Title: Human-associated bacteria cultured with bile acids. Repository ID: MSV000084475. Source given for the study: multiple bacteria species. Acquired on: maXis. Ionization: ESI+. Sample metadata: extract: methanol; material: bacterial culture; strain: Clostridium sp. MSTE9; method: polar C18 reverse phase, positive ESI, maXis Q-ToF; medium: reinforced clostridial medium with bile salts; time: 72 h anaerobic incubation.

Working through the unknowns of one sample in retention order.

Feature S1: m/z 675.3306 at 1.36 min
  112.0860 [5] [C5H10N3+]
  115.0855 [4]
  152.0569 [7] [C5H6N5O+]
  216.1380 [4] [C14H18NO+]
  227.0958 [5]
  231.0610 [4] [C8H11N2O6+]
  233.0916 [6] [C12H13N2O3+]
  241.1291 [4]
  267.1311 [4]
  269.1271 [5]
  286.1462 [4]
  483.2482 [5]
  500.2343 [4] [C21H34N5O9+ loss of C6H13N3O3]
  529.2612 [10]
  546.2876 [10] [C22H40N7O9+ loss of C5H7NO3]
  571.1852 [4]
  584.1903 [4]
  589.2605 [5]
  590.2641 [4] [C24H40N5O12+ loss of C3H7N3]
  658.3019 [14] [C27H44N7O12+ loss of NH3]
  673.3193 [4]
  675.3304 [100] [precursor]
Call: Likely formula C27H46N8O12 ([M+H]+, ion C27H47N8O12+). This scan alone may not settle the call.
Chance of each structure for C27H46N8O12 [M+H]+: 12% CC(C)CC(NC(=O)C(CCC(=O)O)NC(=O)C(N)CCCN=C(N)N)C(=O)NC(CCC(=O)O)C(=O)NC(CCC(=O)O)C(=O)O | 3% CCC(C)C(NC(=O)C(CCC(=O)O)NC(=O)C(N)CCCNC(=N)N)C(=O)NC(CCC(=O)O)C(=O)NC(CCC(=O)O)C(=O)O (in silico) | 85% something else

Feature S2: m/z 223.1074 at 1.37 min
  84.0820 [12]
  86.0975 [4]
  101.1051 [2]
  103.0532 [5]
  108.0215 [3]
  109.0765 [3]
  120.0803 [100] [C8H10N+ loss of C3H5NO3]
  121.0827 [8]
  125.0331 [3]
  129.1023 [5]
  130.0643 [11] [C9H8N+ loss of C2H7NO3]
  131.0673 [3]
  132.0456 [8]
  157.0750 [8] [C10H9N2+ loss of CH6O3]
  158.0615 [12]
  159.0637 [5]
  159.0880 [2]
  161.1091 [3]
  162.0533 [3]
  176.0871 [2]
  176.9884 [3]
  206.1315 [2]
Call: Likely formula C11H14N2O3 ([M+H]+, ion C11H15N2O3+). Likely class: Carboxylic acids and derivatives.

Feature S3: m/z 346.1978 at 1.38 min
  84.0452 [22] [C4H6NO+]
  84.0793 [18]
  86.0964 [100] [C5H12N+]
  102.0554 [26] [C4H8NO2+]
  116.0705 [89] [C5H10NO2+]
  117.0724 [8]
  127.0863 [16] [C6H11N2O+]
  129.1011 [18]
  130.0488 [8]
  143.1179 [10] [C7H15N2O+]
  155.0823 [6] [C7H11N2O2+ loss of C8H17NO4]
  173.1293 [7] [C8H17N2O2+ loss of C7H11NO4]
  181.1005 [12] [C14H13+ loss of CH15N3O6]
  183.1037 [7]
  185.1645 [27] [C10H21N2O+ loss of C5H7NO5]
  188.1114 [10]
  201.1234 [40] [C9H17N2O3+ loss of C6H11NO3]
  216.0978 [7] [C8H14N3O4+ loss of C7H14O2]
  227.1025 [23] [C10H15N2O4+ loss of C5H13NO2]
  228.1046 [9]
  229.1188 [16] [C10H17N2O4+ loss of C5H11NO2]
  245.1310 [6]
Call: Likely formula C15H27N3O6 ([M+H]+, ion C15H28N3O6+).

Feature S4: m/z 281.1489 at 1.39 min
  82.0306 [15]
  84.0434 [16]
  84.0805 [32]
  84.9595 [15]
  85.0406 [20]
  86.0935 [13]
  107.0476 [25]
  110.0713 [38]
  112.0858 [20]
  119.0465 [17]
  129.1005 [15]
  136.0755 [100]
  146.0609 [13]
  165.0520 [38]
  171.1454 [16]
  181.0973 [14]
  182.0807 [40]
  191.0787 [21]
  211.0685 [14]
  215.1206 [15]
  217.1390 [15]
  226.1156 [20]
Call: Tentative composition C14H21N2O4+.

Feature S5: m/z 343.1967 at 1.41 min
  84.0456 [16]
  84.0798 [21] [C5H10N+]
  86.0957 [49] [C5H12N+]
  102.0560 [22]
  113.0910 [7]
  115.0851 [11]
  116.0707 [22] [C5H10NO2+]
  127.0876 [35]
  129.0673 [9]
  129.1031 [28] [C6H13N2O+]
  130.0491 [8] [C5H8NO3+]
  132.0992 [9]
  155.0836 [16]
  167.0818 [14] [C8H11N2O2+ loss of C7H16N2O3]
  170.0822 [7] [C8H12NO3+ loss of C7H15N3O2]
  185.1630 [15]
  187.1071 [100] [C8H15N2O3+ loss of C7H12N2O2]
  209.0927 [8] [C10H13N2O3+ loss of C5H14N2O2]
  226.1188 [9] [C10H16N3O3+ loss of C5H11NO2]
  227.1049 [22] [C13H13N3O+•]
  244.1304 [42]
  245.1746 [7]
Call: Likely formula C15H26N4O5 ([M+H]+, ion C15H27N4O5+). This scan alone may not settle the call.

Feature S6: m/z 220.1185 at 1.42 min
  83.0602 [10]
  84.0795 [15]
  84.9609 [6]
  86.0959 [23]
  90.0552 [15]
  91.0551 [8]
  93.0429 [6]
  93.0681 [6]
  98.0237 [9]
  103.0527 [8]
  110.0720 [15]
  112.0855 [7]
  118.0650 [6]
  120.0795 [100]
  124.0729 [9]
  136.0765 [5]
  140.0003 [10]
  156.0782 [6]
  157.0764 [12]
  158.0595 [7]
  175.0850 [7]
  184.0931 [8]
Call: Composition C9H18NO5+; not identified further. This scan alone may not settle the call.

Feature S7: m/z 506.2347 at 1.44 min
  84.0435 [20] [C4H6NO+]
  116.0700 [18] [C5H10NO2+]
  136.0761 [29] [C8H10NO+]
  150.0908 [48] [C9H12NO+]
  180.1031 [31]
  182.0792 [17]
  182.1178 [27] [C10H16NO2+]
  187.1057 [21]
  198.1103 [20]
  201.1210 [23]
  216.1226 [81] [C10H18NO4+]
  225.1244 [64] [C11H17N2O3+]
  279.1351 [93] [C14H19N2O4+]
  281.1488 [44] [C14H21N2O4+]
  307.1267 [100]
  308.1319 [20]
  309.1424 [29]
  319.1365 [17]
  337.1411 [24]
  345.1693 [21] [C20H25O5+ loss of CH11N3O6]
  422.1924 [41] [C20H28N3O7+ loss of CH8O4]
  452.2030 [18] [C21H30N3O8+ loss of 3 H2O]
Call: Likely formula C21H35N3O11 ([M+H]+, ion C21H36N3O11+).
Chance of each structure for C21H35N3O11 [M+H]+: 13% CC(C)C(NCC(=O)C(O)C(O)C(O)CO)C(=O)NC(CCC(=O)O)C(=O)N1CCCC1C(=O)O (in silico) | 87% something else

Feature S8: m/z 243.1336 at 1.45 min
  84.0444 [26] [C4H6NO+ loss of C7H13NO3]
  84.0811 [64] [C5H10N+ loss of C6H9NO4]
  85.0390 [18] [C3H5N2O+ loss of C8H14O3]
  85.0845 [10]
  86.0963 [100] [C5H12N+ loss of C6H7NO4]
  96.0790 [11]
  110.0715 [12]
  112.0758 [24] [C6H10NO+ loss of C5H9NO3]
  113.0335 [25] [C4H5N2O2+ loss of C7H14O2]
  113.1074 [80] [C6H13N2+ loss of C5H6O4]
  120.0777 [10]
  124.0775 [8]
  129.1017 [19] [C6H13N2O+ loss of C5H6O3]
  141.1011 [83]
  142.1051 [15]
  152.1430 [45] [C10H18N+ loss of CHNO4]
  169.0967 [19] [C8H13N2O2+ loss of C3H6O2]
  170.1059 [13]
  197.1659 [75]
  198.1668 [10]
  225.1600 [89]
  226.1649 [14]
Call: Likely formula C11H18N2O4 ([M+H]+, ion C11H19N2O4+).

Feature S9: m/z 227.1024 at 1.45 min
  81.0729 [7]
  83.0139 [10]
  84.0442 [79] [C4H6NO+ loss of C6H9NO3]
  84.0790 [16]
  86.0953 [11]
  100.0210 [9]
  110.0682 [11]
  112.0873 [12]
  113.1079 [8] [C6H13N2+ loss of C4H2O4]
  115.0214 [9]
  120.0781 [21]
  125.0703 [19] [C6H9N2O+ loss of C4H6O3]
  126.0551 [12] [C6H8NO2+ loss of C4H7NO2]
  128.0158 [12]
  129.1018 [7] [C6H13N2O+ loss of C4H2O3]
  140.0678 [7]
  153.1047 [9]
  156.0491 [9]
  181.0967 [100] [C9H13N2O2+ loss of CH2O2]
  182.1009 [12]
  184.0450 [15]
  209.0912 [25] [C10H13N2O3+ loss of H2O]
Call: Composition C10H15N2O4+; not identified further. This scan alone may not settle the call.

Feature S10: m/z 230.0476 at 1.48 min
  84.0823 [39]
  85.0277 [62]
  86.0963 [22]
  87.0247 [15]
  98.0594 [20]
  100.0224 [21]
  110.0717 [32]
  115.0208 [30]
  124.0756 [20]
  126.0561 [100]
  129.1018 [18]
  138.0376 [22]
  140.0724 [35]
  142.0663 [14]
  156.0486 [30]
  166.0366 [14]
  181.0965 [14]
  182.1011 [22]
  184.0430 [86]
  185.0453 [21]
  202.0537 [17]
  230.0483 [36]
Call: Likely formula C9H11NO4S ([M+H]+, ion C9H12NO4S+).

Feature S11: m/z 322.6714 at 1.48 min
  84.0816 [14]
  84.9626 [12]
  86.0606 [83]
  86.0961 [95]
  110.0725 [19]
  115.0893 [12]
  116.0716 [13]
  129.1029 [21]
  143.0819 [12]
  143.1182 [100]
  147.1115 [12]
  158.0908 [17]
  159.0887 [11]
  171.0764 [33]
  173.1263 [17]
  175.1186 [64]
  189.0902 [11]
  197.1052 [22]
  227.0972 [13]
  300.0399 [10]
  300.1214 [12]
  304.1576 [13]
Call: By mass alone: 86.0961 C5H12N+, 86.0606 C4H8NO+, 84.0816 C5H10N+.

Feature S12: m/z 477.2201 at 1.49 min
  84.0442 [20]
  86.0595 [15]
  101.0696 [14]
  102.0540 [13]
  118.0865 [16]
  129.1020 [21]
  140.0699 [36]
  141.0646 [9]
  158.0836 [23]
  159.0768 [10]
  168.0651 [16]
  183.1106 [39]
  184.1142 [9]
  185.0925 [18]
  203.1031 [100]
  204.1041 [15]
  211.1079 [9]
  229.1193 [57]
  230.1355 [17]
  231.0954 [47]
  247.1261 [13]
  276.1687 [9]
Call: Probably not a sample metabolite as such: magnesium adduct ion, MgC15H39N3O10S+.

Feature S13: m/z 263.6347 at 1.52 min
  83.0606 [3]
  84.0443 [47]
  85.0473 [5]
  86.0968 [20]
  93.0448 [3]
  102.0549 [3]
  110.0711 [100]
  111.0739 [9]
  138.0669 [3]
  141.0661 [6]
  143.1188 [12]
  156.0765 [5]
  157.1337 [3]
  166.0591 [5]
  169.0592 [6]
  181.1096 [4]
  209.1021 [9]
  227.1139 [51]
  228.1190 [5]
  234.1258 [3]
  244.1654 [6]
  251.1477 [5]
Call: Unassigned.

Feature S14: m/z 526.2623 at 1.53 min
  86.0962 [18] [C5H12N+]
  110.0710 [100] [C5H8N3+]
  111.0750 [9]
  128.0697 [6] [C6H10NO2+]
  136.0759 [9] [C8H10NO+]
  155.0774 [9]
  182.0813 [8] [C9H12NO3+]
  187.0713 [12] [C7H11N2O4+]
  217.1171 [16]
  227.1126 [51]
  230.1377 [20] [C11H20NO4+]
  244.1657 [6] [C11H22N3O3+]
  245.1423 [8]
  248.1466 [6] [C7H18N7O3+]
  290.1336 [7] [C11H20N3O6+]
  327.1637 [7]
  341.2185 [7]
  391.2144 [15]
  398.2286 [8]
  440.2047 [6]
  508.2502 [10] [C22H34N7O7+ loss of H2O]
  526.2648 [9] [precursor]
Call: Tentative composition C22H36N7O8+.

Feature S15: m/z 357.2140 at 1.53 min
  84.0454 [20]
  84.0813 [45] [C5H10N+]
  86.0618 [17]
  86.0961 [24] [C5H12N+]
  102.0548 [17] [C4H8NO2+]
  110.0698 [8]
  127.0853 [10]
  129.0653 [9] [C5H9N2O2+]
  129.1020 [100] [C6H13N2O+]
  130.0510 [28]
  133.0573 [7]
  147.0773 [7] [C5H11N2O3+]
  153.0694 [9] [C12H9+]
  183.1467 [15]
  187.1070 [9] [C8H15N2O3+ loss of C8H14N2O2]
  189.0882 [33]
  199.1845 [7]
  213.1561 [8]
  239.1508 [8] [C11H19N4O2+ loss of C5H10O3]
  240.1359 [22]
  242.1082 [7]
  244.1280 [25] [C10H18N3O4+ loss of C6H11NO]
Call: Tentatively Ile-Pro-Gln, CCC(C)C(N)C(=O)N1CCCC1C(=O)NC(CCC(N)=O)C(=O)O or a related isomer (C16H28N4O5, [M+H]+). This scan alone may not settle the call.
Chance of each structure for C16H28N4O5 [M+H]+: 31% Ile-Pro-Gln, CCC(C)C(N)C(=O)N1CCCC1C(=O)NC(CCC(N)=O)C(=O)O | 16% Leu-Pro-Gln, CC(C)CC(N)C(=O)N1CCCC1C(=O)NC(CCC(N)=O)C(=O)O | 53% something else

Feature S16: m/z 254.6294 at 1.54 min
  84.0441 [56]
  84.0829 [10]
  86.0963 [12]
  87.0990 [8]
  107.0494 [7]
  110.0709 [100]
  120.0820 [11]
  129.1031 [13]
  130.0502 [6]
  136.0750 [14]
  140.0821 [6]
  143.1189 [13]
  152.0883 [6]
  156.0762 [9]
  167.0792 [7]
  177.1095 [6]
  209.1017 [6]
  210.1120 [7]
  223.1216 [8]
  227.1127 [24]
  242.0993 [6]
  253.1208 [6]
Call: Unknown.

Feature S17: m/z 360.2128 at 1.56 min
  84.0443 [11] [C4H6NO+]
  84.0799 [14] [C5H10N+]
  86.0619 [11]
  86.0961 [100] [C5H12N+]
  87.0540 [9]
  102.0530 [10]
  110.0706 [7] [C5H8N3+]
  115.0513 [6]
  129.1010 [11]
  130.0482 [6]
  141.0986 [7]
  143.1182 [7] [C7H15N2O+]
  148.0599 [17] [C5H10NO4+]
  175.1213 [6]
  181.0971 [6] [C9H13N2O2+ loss of C7H17NO4]
  183.1203 [10]
  185.0532 [15]
  185.1646 [23] [C10H21N2O+ loss of C6H9NO5]
  211.1237 [7] [C14H15N2+ loss of C2H15NO6]
  244.1302 [6]
  247.1275 [10] [C10H19N2O5+ loss of C6H11NO]
  268.0696 [7]
Call: Likely formula C16H29N3O6 ([M+H]+, ion C16H30N3O6+).
Chance of each structure for C16H29N3O6 [M+H]+: 14% Ile-Val-Glu, CCC(C)C(N)C(=O)NC(C(=O)NC(CCC(=O)O)C(=O)O)C(C)C | 14% Leu-Val-Glu, CC(C)CC(N)C(=O)NC(C(=O)NC(CCC(=O)O)C(=O)O)C(C)C | 8% Val-Ile-Glu, CCC(C)C(NC(=O)C(N)C(C)C)C(=O)NC(CCC(=O)O)C(=O)O | 4% Leu-Asp-Ile, CCC(C)C(NC(=O)C(CC(=O)O)NC(=O)C(N)CC(C)C)C(=O)O | 3% CCCC(NC(=O)C(N)CC(C)C)C(=O)NC(CCC(=O)O)C(=O)O (in silico) | 57% something else

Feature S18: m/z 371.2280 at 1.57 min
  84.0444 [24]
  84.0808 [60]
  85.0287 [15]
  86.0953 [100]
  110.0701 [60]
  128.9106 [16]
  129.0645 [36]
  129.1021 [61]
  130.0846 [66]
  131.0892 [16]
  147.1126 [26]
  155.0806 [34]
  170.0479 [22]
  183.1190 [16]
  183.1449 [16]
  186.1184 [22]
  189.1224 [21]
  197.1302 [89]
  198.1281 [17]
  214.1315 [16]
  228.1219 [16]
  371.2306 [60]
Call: Tentative composition C17H31N4O5+.

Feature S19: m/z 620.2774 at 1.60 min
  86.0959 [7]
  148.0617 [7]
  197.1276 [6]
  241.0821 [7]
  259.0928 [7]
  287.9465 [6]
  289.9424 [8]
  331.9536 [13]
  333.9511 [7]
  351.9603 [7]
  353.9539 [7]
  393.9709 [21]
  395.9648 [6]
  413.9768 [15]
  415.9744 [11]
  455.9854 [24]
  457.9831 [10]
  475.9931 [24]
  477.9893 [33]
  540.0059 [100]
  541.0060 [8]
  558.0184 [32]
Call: Composition C25H42N5O13+; not identified further. This scan alone may not settle the call. Some main peaks are unassigned, so the spectrum may be mixed.

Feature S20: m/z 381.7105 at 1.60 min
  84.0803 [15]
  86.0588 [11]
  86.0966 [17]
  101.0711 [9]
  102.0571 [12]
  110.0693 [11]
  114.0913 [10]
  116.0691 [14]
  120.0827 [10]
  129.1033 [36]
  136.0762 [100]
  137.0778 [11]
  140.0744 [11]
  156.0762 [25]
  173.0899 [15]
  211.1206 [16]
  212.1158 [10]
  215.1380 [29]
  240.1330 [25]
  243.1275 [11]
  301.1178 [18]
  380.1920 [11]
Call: By mass alone: 156.0762 C6H10N3O2+, 136.0762 C8H10NO+, 101.0711 C4H9N2O+, 86.0966 C5H12N+, 84.0803 C5H10N+.

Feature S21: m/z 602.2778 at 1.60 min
  86.0958 [21] [C5H12N+]
  127.0520 [23]
  130.0483 [14]
  143.0830 [27]
  147.0764 [66] [C5H11N2O3+]
  171.0752 [53] [C5H9N5O2+•]
  172.0812 [19]
  188.0993 [37]
  203.0968 [14]
  215.1382 [14] [C10H19N2O3+]
  256.1645 [26]
  260.1571 [37]
  284.1604 [67]
  315.1687 [10]
  343.1223 [16]
  427.0104 [17]
  430.2290 [100]
  431.2238 [39]
  456.2112 [55]
  477.3173 [10]
  490.2308 [13]
  600.3475 [11]
Call: Likely formula C24H39N7O11 ([M+H]+, ion C24H40N7O11+). This scan alone may not settle the call.

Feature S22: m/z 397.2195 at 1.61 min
  110.0711 [100] [C5H8N3+]
  111.0758 [12]
  115.0861 [13] [C5H11N2O+]
  120.0787 [24]
  123.0522 [13]
  127.0866 [12] [C6H11N2O+]
  138.0661 [16] [C6H8N3O+]
  143.1165 [36]
  156.0731 [11]
  181.1085 [14] [C8H13N4O+]
  182.0817 [17] [C9H12NO3+]
  184.0559 [13]
  209.1022 [12] [C9H13N4O2+ loss of C8H16N2O3]
  223.1502 [14] [C6H19N6O3+ loss of C11H10O2]
  227.1131 [57] [C9H15N4O3+ loss of C8H14N2O2]
  234.1227 [15] [C12H16N3O2+ loss of C5H13N3O3]
  290.1603 [16] [C14H20N5O2+ loss of C3H9NO3]
  311.1543 [16]
  315.1285 [12]
  320.2036 [12]
  341.1729 [12]
  357.6540 [12]
Call: Tentative composition C17H29N6O5+.
